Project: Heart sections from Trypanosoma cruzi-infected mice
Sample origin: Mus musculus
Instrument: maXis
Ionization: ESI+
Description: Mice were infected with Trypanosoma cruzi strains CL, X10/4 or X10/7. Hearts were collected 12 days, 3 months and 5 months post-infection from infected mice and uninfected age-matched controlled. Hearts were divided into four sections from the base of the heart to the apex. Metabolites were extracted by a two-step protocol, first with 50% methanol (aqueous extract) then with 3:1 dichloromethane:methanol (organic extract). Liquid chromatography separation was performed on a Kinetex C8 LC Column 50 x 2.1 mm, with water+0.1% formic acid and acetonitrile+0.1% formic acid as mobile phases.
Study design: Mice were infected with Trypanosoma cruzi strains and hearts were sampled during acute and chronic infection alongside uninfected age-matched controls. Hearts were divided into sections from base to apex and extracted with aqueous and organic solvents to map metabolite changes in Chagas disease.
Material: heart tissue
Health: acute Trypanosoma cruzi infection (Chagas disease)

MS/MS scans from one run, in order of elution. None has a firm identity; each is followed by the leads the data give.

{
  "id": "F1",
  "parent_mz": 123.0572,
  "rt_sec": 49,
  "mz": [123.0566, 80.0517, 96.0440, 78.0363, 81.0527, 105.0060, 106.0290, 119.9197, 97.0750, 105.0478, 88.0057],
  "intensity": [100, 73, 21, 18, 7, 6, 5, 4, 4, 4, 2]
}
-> Losses from the precursor: HNCO to 80.0517, CH3NO to 78.0363. No formula scored well. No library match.

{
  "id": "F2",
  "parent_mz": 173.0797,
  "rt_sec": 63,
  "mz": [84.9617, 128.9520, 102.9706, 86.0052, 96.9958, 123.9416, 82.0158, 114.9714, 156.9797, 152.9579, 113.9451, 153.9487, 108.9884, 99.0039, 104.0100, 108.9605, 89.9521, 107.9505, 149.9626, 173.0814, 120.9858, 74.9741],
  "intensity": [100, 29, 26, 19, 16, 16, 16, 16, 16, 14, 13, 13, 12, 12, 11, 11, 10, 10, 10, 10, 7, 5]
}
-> Tentative composition C8H13O4+. A better scan would help confirm this. Some main peaks are unassigned, so the spectrum may be mixed.

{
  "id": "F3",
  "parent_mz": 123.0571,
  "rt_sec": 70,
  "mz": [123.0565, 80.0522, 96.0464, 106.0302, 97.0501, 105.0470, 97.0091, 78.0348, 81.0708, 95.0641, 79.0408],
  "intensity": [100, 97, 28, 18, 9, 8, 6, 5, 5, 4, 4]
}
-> Losses from the precursor: NH3 to 106.0302, HCN to 96.0464, HNCO to 80.0522. By mass alone: 78.0348 C5H4N+. No formula scored well. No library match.

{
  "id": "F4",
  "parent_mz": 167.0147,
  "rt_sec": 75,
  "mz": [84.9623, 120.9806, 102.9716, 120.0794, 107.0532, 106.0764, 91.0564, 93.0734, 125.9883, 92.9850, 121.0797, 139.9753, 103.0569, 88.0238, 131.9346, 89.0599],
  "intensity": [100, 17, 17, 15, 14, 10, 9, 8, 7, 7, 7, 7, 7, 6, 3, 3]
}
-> Likely inorganic or metal-containing ion. Confidence 0.80.

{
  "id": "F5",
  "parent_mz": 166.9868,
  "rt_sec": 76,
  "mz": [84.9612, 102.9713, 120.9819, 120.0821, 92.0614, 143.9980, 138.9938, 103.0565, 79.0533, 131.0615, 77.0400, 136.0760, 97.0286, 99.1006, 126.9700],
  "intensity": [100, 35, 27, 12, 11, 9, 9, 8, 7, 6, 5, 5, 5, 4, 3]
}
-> Likely inorganic or metal-containing ion. Confidence 0.80.

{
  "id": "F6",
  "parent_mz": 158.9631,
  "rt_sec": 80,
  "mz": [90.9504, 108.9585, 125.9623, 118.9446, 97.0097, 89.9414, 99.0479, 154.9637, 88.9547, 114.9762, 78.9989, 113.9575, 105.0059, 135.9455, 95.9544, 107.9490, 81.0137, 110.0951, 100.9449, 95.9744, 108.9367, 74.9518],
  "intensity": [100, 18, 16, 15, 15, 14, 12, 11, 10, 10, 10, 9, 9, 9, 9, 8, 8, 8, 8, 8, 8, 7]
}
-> Likely inorganic or metal-containing ion. A better scan would help confirm this. Confidence 0.78.

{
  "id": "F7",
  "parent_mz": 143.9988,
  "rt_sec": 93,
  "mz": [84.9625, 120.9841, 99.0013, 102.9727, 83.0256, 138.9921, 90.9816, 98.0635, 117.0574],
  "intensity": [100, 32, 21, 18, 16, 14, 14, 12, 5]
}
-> Likely inorganic or metal-containing ion. Confidence 0.80.

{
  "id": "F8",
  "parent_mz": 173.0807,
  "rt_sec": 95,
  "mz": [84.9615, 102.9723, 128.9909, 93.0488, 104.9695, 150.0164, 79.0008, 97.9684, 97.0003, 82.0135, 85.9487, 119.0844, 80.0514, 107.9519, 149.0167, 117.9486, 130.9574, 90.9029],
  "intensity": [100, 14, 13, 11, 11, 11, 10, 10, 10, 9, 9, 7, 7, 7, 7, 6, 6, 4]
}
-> Tentative composition C8H13O4+. A better scan would help confirm this. Some main peaks are unassigned, so the spectrum may be mixed.

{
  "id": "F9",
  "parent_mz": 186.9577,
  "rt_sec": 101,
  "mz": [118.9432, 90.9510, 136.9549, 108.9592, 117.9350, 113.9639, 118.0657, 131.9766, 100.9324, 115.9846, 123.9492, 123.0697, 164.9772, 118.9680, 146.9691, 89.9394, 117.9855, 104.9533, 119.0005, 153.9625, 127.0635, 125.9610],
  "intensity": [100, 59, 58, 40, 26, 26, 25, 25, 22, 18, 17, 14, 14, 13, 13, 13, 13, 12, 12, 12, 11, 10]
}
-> Likely inorganic or metal-containing ion. A better scan would help confirm this. Confidence 0.78.

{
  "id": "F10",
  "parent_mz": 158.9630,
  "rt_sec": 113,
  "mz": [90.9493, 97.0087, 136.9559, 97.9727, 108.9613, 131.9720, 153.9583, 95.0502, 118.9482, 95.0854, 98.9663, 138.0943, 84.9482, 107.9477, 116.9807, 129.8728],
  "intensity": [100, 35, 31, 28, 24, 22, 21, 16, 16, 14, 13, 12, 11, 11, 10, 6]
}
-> Likely inorganic or metal-containing ion. A better scan would help confirm this. Confidence 0.78.

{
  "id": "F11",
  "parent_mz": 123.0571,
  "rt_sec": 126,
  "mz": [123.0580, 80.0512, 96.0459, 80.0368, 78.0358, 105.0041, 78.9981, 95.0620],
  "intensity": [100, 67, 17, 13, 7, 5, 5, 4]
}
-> Losses from the precursor: HCN to 96.0459, HNCO to 80.0512, CH3NO to 78.0358. By mass alone: 96.0459 C5H6NO+, 95.0620 C5H7N2+, 80.0512 C5H6N+. No formula scored well. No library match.

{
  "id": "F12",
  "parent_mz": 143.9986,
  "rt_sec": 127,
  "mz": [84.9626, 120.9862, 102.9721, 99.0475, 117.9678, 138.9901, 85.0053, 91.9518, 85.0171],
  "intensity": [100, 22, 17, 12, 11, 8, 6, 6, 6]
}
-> Likely inorganic or metal-containing ion. Confidence 0.80.

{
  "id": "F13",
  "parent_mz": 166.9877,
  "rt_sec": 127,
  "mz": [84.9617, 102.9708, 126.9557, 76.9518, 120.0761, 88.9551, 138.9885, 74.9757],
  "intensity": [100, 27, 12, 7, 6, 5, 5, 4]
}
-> Likely inorganic or metal-containing ion. Confidence 0.80.

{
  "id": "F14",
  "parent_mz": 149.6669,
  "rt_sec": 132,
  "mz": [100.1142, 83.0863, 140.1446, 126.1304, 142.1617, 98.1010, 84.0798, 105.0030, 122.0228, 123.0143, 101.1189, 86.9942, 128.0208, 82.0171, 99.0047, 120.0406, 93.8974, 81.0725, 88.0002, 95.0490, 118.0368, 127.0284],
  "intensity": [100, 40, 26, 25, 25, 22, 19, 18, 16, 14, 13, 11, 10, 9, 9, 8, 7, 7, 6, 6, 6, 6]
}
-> No formula scored well. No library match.

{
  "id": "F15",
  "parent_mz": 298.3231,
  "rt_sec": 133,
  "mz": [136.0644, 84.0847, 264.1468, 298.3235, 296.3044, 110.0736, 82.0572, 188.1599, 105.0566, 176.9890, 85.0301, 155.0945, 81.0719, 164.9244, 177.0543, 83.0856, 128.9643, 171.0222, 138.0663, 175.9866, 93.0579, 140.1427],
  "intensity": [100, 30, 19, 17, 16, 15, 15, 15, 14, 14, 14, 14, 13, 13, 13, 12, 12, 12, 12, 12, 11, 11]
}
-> By mass alone: 140.1427 C9H18N+, 85.0301 C4H5O2+, 83.0856 C6H11+. No formula scored well. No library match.

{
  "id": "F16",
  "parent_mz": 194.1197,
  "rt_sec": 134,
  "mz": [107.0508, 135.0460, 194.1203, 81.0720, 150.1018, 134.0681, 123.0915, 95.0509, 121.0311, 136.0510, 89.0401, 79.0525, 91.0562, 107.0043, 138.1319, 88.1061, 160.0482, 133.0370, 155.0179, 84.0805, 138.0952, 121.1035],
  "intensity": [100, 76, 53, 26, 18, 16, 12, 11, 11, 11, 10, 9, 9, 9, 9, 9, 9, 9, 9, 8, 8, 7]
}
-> Losses from the precursor: C3H9N to 135.0460. By mass alone: 95.0509 C6H7O+. No formula scored well. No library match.

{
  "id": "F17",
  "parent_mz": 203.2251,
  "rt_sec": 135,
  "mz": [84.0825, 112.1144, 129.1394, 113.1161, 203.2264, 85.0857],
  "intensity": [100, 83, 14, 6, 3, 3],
  "ion": ["C5H10N+", "", "C7H17N2+", "", "", ""]
}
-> Tentatively Spermine, NCCCNCCCCNCCCN (C10H26N4, [M+H]+). Likely class: Organonitrogen compounds. Confidence 0.50.
Structure candidates for C10H26N4 [M+H]+, most likely first: Spermine, NCCCNCCCCNCCCN, p=0.50 | other, p=0.50

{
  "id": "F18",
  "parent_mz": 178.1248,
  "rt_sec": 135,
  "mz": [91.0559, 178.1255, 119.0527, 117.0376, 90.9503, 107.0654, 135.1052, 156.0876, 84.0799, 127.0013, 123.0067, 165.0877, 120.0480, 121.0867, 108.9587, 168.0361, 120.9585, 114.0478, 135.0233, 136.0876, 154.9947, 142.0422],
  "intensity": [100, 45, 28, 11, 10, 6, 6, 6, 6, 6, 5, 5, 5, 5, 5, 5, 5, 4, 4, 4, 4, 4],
  "ion": ["C7H7+", "", "", "", "", "", "", "", "C5H10N+", "", "", "", "", "", "", "", "", "", "", "", "", ""]
}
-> The ion is C11H16NO+. A better scan would help confirm this. Confidence 0.97.
Structure candidates for C11H16NO [M]+, most likely first: (2-formylphenyl)methyl-trimethylazanium, C[N+](C)(C)Cc1ccccc1C=O, p=0.18 | trimethyl(phenacyl)azanium, C[N+](C)(C)CC(=O)c1ccccc1, p=0.16 | trimethyl-(4-methylbenzoyl)azanium, Cc1ccc(C(=O)[N+](C)(C)C)cc1, p=0.10 | other, p=0.56

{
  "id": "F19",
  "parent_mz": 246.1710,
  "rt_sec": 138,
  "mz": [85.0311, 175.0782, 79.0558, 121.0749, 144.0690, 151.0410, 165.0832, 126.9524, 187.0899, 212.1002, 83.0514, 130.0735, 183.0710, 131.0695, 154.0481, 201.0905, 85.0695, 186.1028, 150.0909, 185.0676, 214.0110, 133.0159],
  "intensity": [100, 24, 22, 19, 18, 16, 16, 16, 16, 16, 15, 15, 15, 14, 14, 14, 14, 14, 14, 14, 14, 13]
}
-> Tentative composition C12H24NO4+. A better scan would help confirm this. Some main peaks are unassigned, so the spectrum may be mixed.

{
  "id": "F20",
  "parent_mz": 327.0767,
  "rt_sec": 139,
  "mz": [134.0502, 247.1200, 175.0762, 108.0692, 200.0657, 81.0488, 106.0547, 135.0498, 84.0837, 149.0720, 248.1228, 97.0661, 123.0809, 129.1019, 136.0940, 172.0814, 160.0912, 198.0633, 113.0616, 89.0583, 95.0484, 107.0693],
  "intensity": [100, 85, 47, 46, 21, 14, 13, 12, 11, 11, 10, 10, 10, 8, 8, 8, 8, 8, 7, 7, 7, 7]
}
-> Losses from the precursor: SO3 to 247.1200. By mass alone: 113.0616 C6H9O2+, 107.0693 C4H11O3+, 89.0583 C4H9O2+. Tentative formulas, best first: C12H15N4O5S+, score 0.33. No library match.

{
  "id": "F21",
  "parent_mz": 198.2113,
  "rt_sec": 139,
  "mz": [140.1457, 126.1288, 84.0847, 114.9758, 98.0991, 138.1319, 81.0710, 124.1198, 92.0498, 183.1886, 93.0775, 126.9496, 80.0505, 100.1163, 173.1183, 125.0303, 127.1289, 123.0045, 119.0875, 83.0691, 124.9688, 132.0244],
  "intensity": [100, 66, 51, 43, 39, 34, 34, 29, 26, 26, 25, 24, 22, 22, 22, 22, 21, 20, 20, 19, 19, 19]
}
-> By mass alone: 126.1288 C8H16N+. No formula scored well. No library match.

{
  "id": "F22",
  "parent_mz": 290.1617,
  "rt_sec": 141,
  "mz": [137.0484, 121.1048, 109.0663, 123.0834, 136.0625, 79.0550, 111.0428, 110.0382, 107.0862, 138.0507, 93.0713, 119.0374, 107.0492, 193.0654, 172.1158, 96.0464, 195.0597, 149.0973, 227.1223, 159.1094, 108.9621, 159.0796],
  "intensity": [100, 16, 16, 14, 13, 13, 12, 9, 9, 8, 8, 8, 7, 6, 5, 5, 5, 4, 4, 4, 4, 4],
  "ion": ["", "", "C7H9O+", "", "", "C6H7+", "C6H7O2+", "", "C8H11+", "", "C7H9+", "", "C7H7O+", "", "", "", "", "C10H13O+", "", "", "", "C11H11O+"]
}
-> Tentative composition C13H24NO6+. A better scan would help confirm this. Confidence 0.75.
